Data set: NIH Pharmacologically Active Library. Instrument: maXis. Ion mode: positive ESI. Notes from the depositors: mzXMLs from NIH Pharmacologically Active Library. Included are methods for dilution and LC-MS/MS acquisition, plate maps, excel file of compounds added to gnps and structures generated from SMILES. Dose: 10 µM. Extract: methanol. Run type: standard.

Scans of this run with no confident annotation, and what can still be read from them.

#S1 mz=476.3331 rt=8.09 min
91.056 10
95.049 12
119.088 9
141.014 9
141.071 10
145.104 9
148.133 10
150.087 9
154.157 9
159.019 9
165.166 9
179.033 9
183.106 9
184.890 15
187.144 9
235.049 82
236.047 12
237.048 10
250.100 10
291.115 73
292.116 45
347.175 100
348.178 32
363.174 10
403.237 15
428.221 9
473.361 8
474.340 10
Ion C28H47NO3P+, likely [M+NH4]+ of C28H43O3P; structure open. Likely class: Benzene and substituted derivatives.
Candidates for C28H43O3P [M+NH4]+, with the chance of each: bis(2,4-ditert-butylphenyl) hydrogen phosphite, CC(C)(C)c1ccc(OP(O)Oc2ccc(C(C)(C)C)cc2C(C)(C)C)c(C(C)(C)C)c1, p=0.41 | none of these, p=0.59
Peak formulas, by exact mass: 403.237 = C24H36O3P+ (C4H11N lost) | 347.175 = C20H28O3P+ | 291.115 = C16H20O3P+ | 235.049 = C12H12O3P+ | 159.019 = C6H8O3P+ | 154.157 = C10H20N+ | 141.071 = C11H9+ | 91.056 = C7H7+

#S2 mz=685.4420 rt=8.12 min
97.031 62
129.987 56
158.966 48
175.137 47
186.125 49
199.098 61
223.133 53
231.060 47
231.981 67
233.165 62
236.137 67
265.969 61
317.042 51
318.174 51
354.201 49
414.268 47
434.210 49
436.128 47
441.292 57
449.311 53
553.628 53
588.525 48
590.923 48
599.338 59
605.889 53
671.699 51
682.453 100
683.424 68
Tentative composition C42H63NaO4P+. Another ion of the same compound would help confirm this.

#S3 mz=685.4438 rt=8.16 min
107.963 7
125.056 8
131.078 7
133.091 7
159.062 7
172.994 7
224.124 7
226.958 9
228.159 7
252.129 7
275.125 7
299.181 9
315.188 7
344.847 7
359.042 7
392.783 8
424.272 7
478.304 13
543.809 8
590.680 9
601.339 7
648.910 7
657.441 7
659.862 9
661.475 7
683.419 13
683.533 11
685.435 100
Tentative composition C42H63NaO4P+. Another ion of the same compound would help confirm this.

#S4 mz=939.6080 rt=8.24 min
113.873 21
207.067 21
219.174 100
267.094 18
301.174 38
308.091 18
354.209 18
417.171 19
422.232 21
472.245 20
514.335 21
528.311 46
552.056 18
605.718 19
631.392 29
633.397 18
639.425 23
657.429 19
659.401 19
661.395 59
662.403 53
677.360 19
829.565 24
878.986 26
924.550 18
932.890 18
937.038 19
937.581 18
Tentatively CC(C)(C)c1cc(CCC(=O)OCC(CO)(COC(=O)CCc2cc(C(C)(C)C)c(O)c(C(C)(C)C)c2)COC(=O)CCc2cc(C(C)(C)C)c(O)c(C(C)(C)C)c2)cc(C(C)(C)C)c1O (C56H84O10, [M+Na]+). Another ion of the same compound would help confirm this.
Peak formulas, by exact mass: 659.401 = C43H56NaO4+ | 301.174 = C17H26NaO3+ | 207.067 = C11H11O4+

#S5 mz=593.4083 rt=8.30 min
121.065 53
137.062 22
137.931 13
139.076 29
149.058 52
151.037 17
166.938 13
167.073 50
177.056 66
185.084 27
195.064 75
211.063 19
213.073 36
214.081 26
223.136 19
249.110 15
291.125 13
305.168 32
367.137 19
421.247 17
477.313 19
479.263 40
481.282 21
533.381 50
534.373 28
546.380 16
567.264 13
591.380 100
Ion C32H58NaO8+, likely [M+Na]+ of C32H58O8; structure open. This scan alone may not settle the call.
Candidates for C32H58O8 [M+Na]+, with the chance of each: tris(2-ethylhexyl) 2-acetyloxypropane-1,2,3-tricarboxylate, CCCCC(CC)COC(=O)CC(CC(=O)OCC(CC)CCCC)(OC(C)=O)C(=O)OCC(CC)CCCC, p=0.41 | CC(=O)OC(CC(=O)OCCCCCC(C)C)(CC(=O)OCCCCCC(C)C)C(=O)OCCCCCC(C)C, p=0.05 | none of these, p=0.54
Peak formulas, by exact mass: 479.263 = C24H40NaO8+ | 477.313 = C26H46NaO6+ | 367.137 = C16H24NaO8+ | 305.168 = C16H26NaO4+ | 177.056 = C10H9O3+ | 139.076 = C8H11O2+ | 121.065 = C8H9O+

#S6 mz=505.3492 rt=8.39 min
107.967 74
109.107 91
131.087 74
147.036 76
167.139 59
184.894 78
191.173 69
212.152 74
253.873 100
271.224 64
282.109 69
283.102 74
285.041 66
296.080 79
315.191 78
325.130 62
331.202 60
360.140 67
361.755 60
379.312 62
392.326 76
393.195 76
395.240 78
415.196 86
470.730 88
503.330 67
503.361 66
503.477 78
Tentative composition C30H49O6+. This scan alone may not settle the call.

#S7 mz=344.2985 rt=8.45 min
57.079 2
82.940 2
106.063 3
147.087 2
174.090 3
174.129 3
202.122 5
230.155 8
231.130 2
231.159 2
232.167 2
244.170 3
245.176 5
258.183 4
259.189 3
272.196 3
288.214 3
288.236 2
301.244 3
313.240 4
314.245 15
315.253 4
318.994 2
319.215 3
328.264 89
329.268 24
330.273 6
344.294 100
Tentative composition C23H38NO+. This scan alone may not settle the call.
Peak formulas, by exact mass: 344.294 = C23H38NO+ (precursor) | 328.264 = C22H34NO+ (CH4 lost) | 314.245 = C21H32NO+ (C2H6 lost) | 230.155 = C15H20NO+ | 202.122 = C13H16NO+

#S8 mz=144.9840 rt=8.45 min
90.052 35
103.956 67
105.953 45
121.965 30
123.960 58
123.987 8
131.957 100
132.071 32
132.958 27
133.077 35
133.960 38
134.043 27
Likely inorganic or metal-containing ion.

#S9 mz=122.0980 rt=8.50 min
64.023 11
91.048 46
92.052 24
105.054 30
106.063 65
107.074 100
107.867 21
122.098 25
Ion C8H12N+, likely [M+H]+ of C8H11N; structure open. This scan alone may not settle the call.
Peak formulas, by exact mass: 122.098 = C8H12N+ (precursor) | 106.063 = C7H8N+ (CH4 lost)

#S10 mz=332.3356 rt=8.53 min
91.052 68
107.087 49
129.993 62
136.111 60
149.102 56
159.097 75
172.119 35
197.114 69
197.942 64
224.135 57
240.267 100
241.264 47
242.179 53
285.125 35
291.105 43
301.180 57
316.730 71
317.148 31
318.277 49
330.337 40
Tentative composition C23H42N+. This scan alone may not settle the call. Some main peaks are unassigned, so the spectrum may be mixed.

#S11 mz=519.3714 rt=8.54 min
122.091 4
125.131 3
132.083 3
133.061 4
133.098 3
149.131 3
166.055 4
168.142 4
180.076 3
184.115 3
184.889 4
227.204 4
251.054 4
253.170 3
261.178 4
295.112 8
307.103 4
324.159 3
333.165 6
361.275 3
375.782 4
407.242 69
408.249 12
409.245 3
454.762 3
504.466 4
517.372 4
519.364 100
Tentative composition C29H52NaO6+. This scan alone may not settle the call.
Peak formulas, by exact mass: 519.364 = C29H52NaO6+ (precursor) | 407.242 = C21H36NaO6+ | 361.275 = C23H37O3+ | 333.165 = C17H26NaO5+ | 295.112 = C13H20NaO6+ | 133.061 = C7H10NaO+ | 125.131 = C9H17+

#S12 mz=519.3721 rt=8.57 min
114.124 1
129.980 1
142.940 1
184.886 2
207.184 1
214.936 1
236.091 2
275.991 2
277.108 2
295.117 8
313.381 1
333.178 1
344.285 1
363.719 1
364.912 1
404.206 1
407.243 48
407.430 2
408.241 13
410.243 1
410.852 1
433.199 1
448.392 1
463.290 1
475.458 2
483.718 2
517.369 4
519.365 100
Tentative composition C29H52NaO6+. This scan alone may not settle the call.
Peak formulas, by exact mass: 519.365 = C29H52NaO6+ (precursor) | 407.243 = C21H36NaO6+ | 295.117 = C13H20NaO6+

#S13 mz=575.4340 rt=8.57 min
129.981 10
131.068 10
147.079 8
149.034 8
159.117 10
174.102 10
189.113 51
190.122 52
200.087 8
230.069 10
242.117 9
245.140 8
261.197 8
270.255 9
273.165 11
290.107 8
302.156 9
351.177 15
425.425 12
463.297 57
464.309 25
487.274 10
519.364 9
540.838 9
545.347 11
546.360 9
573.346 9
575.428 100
Tentative composition C33H60NaO6+. This scan alone may not settle the call.

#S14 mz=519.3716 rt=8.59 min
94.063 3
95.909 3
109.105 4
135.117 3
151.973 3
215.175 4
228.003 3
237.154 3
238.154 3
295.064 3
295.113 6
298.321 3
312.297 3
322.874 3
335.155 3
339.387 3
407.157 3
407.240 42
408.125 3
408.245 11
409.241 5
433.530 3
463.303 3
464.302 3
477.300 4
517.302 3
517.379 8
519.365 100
Tentative composition C29H52NaO6+. This scan alone may not settle the call.
Peak formulas, by exact mass: 519.365 = C29H52NaO6+ (precursor) | 463.303 = C25H44NaO6+ (C4H8 lost) | 407.240 = C21H36NaO6+ | 295.113 = C13H20NaO6+ | 135.117 = C10H15+

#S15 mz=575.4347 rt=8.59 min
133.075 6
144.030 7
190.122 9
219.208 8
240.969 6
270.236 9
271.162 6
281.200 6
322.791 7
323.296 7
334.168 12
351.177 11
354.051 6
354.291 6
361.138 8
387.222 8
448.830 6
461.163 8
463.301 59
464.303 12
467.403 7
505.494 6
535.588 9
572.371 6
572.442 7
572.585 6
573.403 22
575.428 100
Tentative composition C33H60NaO6+. This scan alone may not settle the call.

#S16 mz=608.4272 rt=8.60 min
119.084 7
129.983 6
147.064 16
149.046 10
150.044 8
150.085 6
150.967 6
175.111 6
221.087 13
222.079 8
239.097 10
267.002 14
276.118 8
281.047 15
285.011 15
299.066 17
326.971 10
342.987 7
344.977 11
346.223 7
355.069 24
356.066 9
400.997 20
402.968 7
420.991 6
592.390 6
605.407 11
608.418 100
Tentative composition C36H60NNaO3P+. Another ion of the same compound would help confirm this.

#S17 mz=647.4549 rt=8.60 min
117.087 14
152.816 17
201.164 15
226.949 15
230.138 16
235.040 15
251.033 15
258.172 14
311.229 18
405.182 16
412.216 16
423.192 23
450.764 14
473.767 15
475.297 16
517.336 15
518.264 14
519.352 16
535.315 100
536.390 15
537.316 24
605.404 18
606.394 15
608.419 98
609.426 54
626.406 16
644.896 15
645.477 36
Tentative composition C42H64O3P+. This scan alone may not settle the call.

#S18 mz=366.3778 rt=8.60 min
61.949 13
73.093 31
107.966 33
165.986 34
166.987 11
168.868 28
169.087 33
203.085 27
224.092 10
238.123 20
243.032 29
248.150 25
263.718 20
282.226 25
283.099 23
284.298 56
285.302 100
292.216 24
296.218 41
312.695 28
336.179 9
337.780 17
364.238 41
Tentative composition C24H48NO+. This scan alone may not settle the call. Some main peaks are unassigned, so the spectrum may be mixed.

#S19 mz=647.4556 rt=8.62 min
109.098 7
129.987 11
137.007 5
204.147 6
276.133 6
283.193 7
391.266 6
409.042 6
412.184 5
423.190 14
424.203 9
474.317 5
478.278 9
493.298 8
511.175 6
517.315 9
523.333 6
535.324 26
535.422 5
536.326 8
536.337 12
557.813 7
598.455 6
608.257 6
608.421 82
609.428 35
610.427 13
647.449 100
Tentative composition C42H64O3P+. This scan alone may not settle the call.
